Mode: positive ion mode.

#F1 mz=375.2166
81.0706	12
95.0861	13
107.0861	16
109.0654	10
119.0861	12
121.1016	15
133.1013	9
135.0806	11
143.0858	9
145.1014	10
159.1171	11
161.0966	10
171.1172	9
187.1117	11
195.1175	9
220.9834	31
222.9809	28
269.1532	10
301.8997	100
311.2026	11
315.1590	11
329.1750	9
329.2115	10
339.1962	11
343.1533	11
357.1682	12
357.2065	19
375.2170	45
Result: The ion is C22H31O5+. A better scan would help confirm this. Observed at 9.0 min.

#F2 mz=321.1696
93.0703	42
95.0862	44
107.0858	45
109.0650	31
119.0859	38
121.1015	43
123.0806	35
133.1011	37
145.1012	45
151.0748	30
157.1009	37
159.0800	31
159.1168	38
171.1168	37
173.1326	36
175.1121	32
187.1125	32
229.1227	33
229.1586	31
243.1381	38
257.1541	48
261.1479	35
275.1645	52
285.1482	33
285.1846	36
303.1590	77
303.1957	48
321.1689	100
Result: C18H25O5+; most likely C18H24O5 as [M+H]+. No structure assigned. Confidence 0.89. Observed at 8.7 min.
Peaks:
93.0703 C7H9+
95.0862 C7H11+
107.0858 C8H11+
109.0650 C7H9O+
119.0859 C9H11+
121.1015 C9H13+
123.0806 C8H11O+
151.0748 C9H11O2+
159.0800 C11H11O+
159.1168 C12H15+
171.1168 C13H15+
173.1326 C13H17+
175.1121 C12H15O+
187.1125 C13H15O+
229.1227 C15H17O2+
229.1586 C16H21O+
243.1381 C16H19O2+
257.1541 C17H21O2+
275.1645 C17H23O3+
303.1590 C18H23O4+
321.1689 C18H25O5+ (precursor)

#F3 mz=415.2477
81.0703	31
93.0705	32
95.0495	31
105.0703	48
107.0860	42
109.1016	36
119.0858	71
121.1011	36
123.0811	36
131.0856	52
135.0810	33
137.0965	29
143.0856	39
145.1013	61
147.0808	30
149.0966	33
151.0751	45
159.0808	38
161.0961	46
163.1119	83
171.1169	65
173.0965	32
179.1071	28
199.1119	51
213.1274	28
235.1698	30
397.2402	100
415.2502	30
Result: C25H35O5+; most likely C25H34O5 as [M+H]+. No structure assigned. Confidence 0.81. Observed at 9.1 min.
Peaks:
81.0703 C6H9+
93.0705 C7H9+
95.0495 C6H7O+
105.0703 C8H9+
107.0860 C8H11+
109.1016 C8H13+
119.0858 C9H11+
121.1011 C9H13+
123.0811 C8H11O+
131.0856 C10H11+
135.0810 C9H11O+
137.0965 C9H13O+
143.0856 C11H11+
147.0808 C10H11O+
149.0966 C10H13O+
151.0751 C9H11O2+
159.0808 C11H11O+
161.0961 C11H13O+
163.1119 C11H15O+
171.1169 C13H15+
179.1071 C11H15O2+
199.1119 C14H15O+
213.1274 C15H17O+
235.1698 C15H23O2+
415.2502 C25H35O5+ (precursor)

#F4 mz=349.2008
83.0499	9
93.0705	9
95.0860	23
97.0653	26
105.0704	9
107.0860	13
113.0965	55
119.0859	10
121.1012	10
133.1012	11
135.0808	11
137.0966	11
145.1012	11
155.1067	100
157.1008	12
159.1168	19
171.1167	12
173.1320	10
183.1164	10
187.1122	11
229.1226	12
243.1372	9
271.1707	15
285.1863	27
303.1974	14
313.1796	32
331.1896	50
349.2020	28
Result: C20H29O5+; most likely C20H28O5 as [M+H]+. No structure assigned. Confidence 0.84. Observed at 8.8 min.
Peaks:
83.0499 C5H7O+
93.0705 C7H9+
95.0860 C7H11+
97.0653 C6H9O+
105.0704 C8H9+
107.0860 C8H11+
113.0965 C7H13O+
119.0859 C9H11+
121.1012 C9H13+
135.0808 C9H11O+
137.0966 C9H13O+
155.1067 C9H15O2+
159.1168 C12H15+
171.1167 C13H15+
173.1320 C13H17+
183.1164 C14H15+
187.1122 C13H15O+
229.1226 C15H17O2+
271.1707 C18H23O2+
285.1863 C19H25O2+
349.2020 C20H29O5+ (precursor)

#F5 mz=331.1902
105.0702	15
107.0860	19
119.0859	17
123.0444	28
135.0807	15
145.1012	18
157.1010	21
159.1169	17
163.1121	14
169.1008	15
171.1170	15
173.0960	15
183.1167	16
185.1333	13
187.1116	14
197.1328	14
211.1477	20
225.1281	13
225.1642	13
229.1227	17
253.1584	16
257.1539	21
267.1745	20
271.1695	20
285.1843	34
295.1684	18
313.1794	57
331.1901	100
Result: The ion is C20H27O4+. Confidence 0.99. Observed at 8.8 min.
Peaks:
105.0702 C8H9+
107.0860 C8H11+
119.0859 C9H11+
123.0444 C7H7O2+
135.0807 C9H11O+
159.1169 C12H15+
163.1121 C11H15O+
169.1008 C13H13+
171.1170 C13H15+
183.1167 C14H15+
185.1333 C14H17+
187.1116 C13H15O+
197.1328 C15H17+
225.1281 C16H17O+
225.1642 C17H21+
229.1227 C15H17O2+
257.1539 C17H21O2+
267.1745 C19H23O+
271.1695 C18H23O2+
331.1901 C20H27O4+ (precursor)

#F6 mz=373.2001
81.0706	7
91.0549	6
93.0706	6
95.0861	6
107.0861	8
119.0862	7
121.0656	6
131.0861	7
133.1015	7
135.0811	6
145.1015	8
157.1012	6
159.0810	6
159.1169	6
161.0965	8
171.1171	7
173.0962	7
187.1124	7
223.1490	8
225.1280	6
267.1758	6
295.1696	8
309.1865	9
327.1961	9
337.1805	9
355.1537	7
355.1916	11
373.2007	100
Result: Tentative composition C22H29O5+. Confidence 0.87. Observed at 8.8 min.
Peaks:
81.0706 C6H9+
91.0549 C7H7+
93.0706 C7H9+
95.0861 C7H11+
107.0861 C8H11+
119.0862 C9H11+
121.0656 C8H9O+
131.0861 C10H11+
135.0811 C9H11O+
159.0810 C11H11O+
159.1169 C12H15+
161.0965 C11H13O+
171.1171 C13H15+
187.1124 C13H15O+
223.1490 C17H19+
225.1280 C16H17O+
267.1758 C19H23O+
295.1696 C20H23O2+
309.1865 C21H25O2+
327.1961 C21H27O3+
337.1805 C22H25O3+
355.1916 C22H27O4+
373.2007 C22H29O5+ (precursor)

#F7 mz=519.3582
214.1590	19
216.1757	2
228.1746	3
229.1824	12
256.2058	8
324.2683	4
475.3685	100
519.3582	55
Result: C33H47N2O3+; most likely C33H46N2O3 as [M+H]+. No structure assigned. Confidence 0.73. Observed at 8.7 min.
Peaks:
214.1590 C15H20N+
229.1824 C16H23N+•
256.2058 C18H26N+
475.3685 C32H47N2O+
519.3582 C33H47N2O3+ (precursor)

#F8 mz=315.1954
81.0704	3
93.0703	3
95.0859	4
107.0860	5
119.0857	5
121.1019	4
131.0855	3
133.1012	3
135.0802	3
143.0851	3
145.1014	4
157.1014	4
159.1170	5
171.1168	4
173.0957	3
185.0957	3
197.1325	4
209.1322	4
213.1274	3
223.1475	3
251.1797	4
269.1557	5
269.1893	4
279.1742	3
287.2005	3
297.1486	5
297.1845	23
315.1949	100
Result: The ion is C20H27O3+. Confidence 1.00. Observed at 8.8 min.
Peaks:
81.0704 C6H9+
93.0703 C7H9+
95.0859 C7H11+
107.0860 C8H11+
119.0857 C9H11+
121.1019 C9H13+
131.0855 C10H11+
135.0802 C9H11O+
143.0851 C11H11+
159.1170 C12H15+
171.1168 C13H15+
185.0957 C13H13O+
197.1325 C15H17+
209.1322 C16H17+
213.1274 C15H17O+
251.1797 C19H23+
279.1742 C20H23O+
287.2005 C19H27O2+
315.1949 C20H27O3+ (precursor)

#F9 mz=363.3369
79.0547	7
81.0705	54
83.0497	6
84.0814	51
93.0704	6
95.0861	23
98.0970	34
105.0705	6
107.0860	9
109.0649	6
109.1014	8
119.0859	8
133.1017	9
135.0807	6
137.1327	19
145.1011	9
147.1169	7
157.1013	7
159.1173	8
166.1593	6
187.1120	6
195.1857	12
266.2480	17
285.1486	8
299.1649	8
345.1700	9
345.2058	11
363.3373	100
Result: Tentative composition C23H43N2O+. Confidence 0.59. Observed at 9.0 min.
Peaks:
79.0547 C6H7+
81.0705 C6H9+
83.0497 C5H7O+
84.0814 C5H10N+
93.0704 C7H9+
95.0861 C7H11+
98.0970 C6H12N+
105.0705 C8H9+
107.0860 C8H11+
109.0649 C7H9O+
109.1014 C8H13+
119.0859 C9H11+
135.0807 C9H11O+
137.1327 C10H17+
147.1169 C11H15+
159.1173 C12H15+
166.1593 C11H20N+
187.1120 C13H15O+
195.1857 C12H23N2+
266.2480 C17H32NO+
363.3373 C23H43N2O+ (precursor)

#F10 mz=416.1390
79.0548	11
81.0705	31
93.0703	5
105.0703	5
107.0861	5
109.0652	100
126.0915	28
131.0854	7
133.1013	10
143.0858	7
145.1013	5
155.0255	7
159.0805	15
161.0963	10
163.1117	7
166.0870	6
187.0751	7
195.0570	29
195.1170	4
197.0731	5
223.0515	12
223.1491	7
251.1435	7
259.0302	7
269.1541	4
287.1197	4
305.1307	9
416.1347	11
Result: Tentative composition C20H28Cl2NO4+. Confidence 0.62. Observed at 8.9 min.
Peaks:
79.0548 C6H7+
81.0705 C6H9+
93.0703 C7H9+
105.0703 C8H9+
107.0861 C8H11+
109.0652 C7H9O+
126.0915 C7H12NO+
131.0854 C10H11+
143.0858 C11H11+
155.0255 C8H8ClO+
159.0805 C11H11O+
161.0963 C11H13O+
163.1117 C11H15O+
166.0870 C9H12NO2+
187.0751 C12H11O2+
195.0570 C11H12ClO+
195.1170 C15H15+
197.0731 C11H14ClO+
223.1491 C17H19+
251.1435 C18H19O+
259.0302 C12H13Cl2O2+
269.1541 C18H21O2+
287.1197 C18H20ClO+
305.1307 C18H22ClO2+

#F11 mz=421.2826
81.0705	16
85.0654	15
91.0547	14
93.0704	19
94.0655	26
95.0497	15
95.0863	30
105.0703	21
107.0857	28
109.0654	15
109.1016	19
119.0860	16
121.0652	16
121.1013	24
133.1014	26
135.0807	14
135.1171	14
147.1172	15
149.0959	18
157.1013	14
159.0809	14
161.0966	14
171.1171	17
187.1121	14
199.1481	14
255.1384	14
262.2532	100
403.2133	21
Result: Tentative composition C20H42N2O5P+. A better scan would help confirm this. Confidence 0.69. Observed at 8.7 min.
Peaks:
81.0705 C6H9+
85.0654 C5H9O+
91.0547 C7H7+
93.0704 C7H9+
94.0655 C6H8N+
95.0497 C6H7O+
95.0863 C7H11+
105.0703 C8H9+
107.0857 C8H11+
109.0654 C7H9O+
109.1016 C8H13+
119.0860 C9H11+
121.0652 C8H9O+
121.1013 C9H13+
135.0807 C9H11O+
135.1171 C10H15+
147.1172 C11H15+
149.0959 C10H13O+
159.0809 C11H11O+
161.0966 C11H13O+
171.1171 C13H15+
187.1121 C13H15O+
199.1481 C15H19+
262.2532 C18H32N+

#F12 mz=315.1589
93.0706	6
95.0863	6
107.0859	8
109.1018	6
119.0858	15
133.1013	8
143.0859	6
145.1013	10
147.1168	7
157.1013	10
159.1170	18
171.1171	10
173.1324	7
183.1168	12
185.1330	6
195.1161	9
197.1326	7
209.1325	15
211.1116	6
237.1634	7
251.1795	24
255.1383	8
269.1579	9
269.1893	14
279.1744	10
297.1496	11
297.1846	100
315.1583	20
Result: The ion is C19H23O4+. Observed at 9.1 min.

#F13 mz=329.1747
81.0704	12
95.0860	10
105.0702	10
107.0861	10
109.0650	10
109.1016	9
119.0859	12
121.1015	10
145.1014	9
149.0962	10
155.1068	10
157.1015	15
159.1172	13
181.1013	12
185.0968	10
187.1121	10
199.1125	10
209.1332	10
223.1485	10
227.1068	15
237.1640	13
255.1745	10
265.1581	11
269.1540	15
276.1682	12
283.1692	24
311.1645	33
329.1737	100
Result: The ion is C20H25O4+. A better scan would help confirm this. Confidence 0.98. Observed at 9.0 min.
Peaks:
81.0704 C6H9+
95.0860 C7H11+
105.0702 C8H9+
107.0861 C8H11+
109.0650 C7H9O+
109.1016 C8H13+
119.0859 C9H11+
121.1015 C9H13+
149.0962 C10H13O+
155.1068 C9H15O2+
159.1172 C12H15+
181.1013 C14H13+
185.0968 C13H13O+
187.1121 C13H15O+
199.1125 C14H15O+
209.1332 C16H17+
223.1485 C17H19+
227.1068 C15H15O2+
237.1640 C18H21+
255.1745 C18H23O+
269.1540 C18H21O2+
283.1692 C19H23O2+
311.1645 C20H23O3+
329.1737 C20H25O4+ (precursor)

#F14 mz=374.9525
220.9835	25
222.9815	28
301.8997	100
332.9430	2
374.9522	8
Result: Tentative composition C13H15Br2N2O+. What was isolated is the M+2 isotope of that ion. Observed at 8.9 min.

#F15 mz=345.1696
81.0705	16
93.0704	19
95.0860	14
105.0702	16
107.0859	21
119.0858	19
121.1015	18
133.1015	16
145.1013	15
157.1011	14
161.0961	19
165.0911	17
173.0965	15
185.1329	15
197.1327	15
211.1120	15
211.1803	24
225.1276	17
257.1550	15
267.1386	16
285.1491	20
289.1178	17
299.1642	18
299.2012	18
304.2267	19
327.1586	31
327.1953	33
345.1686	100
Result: The ion is C20H25O5+. Confidence 0.99. Observed at 8.7 min.
Peaks:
81.0705 C6H9+
93.0704 C7H9+
95.0860 C7H11+
105.0702 C8H9+
107.0859 C8H11+
119.0858 C9H11+
121.1015 C9H13+
161.0961 C11H13O+
165.0911 C10H13O2+
185.1329 C14H17+
197.1327 C15H17+
211.1120 C15H15O+
225.1276 C16H17O+
257.1550 C17H21O2+
267.1386 C18H19O2+
285.1491 C18H21O3+
299.1642 C19H23O3+
345.1686 C20H25O5+ (precursor)

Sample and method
Source given for the study: environmental samples
MS platform: Q Exactive
Preparation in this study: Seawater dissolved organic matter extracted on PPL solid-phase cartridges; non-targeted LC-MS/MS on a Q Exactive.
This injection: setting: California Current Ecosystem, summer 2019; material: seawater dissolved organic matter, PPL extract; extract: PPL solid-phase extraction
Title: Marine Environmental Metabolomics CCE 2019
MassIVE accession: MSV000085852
